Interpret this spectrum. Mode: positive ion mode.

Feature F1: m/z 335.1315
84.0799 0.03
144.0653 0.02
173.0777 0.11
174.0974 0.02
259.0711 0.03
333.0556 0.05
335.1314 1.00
Neutral losses: C6H10O5 to 173.0777. Small ions: 144.0653 C6H10NO3+, 84.0799 C5H10N+. Commonly read as 84.0799 (lysine or pipecolate immonium), though other structures fit. tR 27 s.

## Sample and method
Organism: Homo sapiens
MS platform: maXis
Preparation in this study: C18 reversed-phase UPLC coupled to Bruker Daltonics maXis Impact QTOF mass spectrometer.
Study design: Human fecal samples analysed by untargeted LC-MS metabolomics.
This injection: method: C18 reversed-phase UPLC, Bruker maXis Impact QTOF; material: feces
Study: ONR - Human- QTOF
Keywords: human, fecal
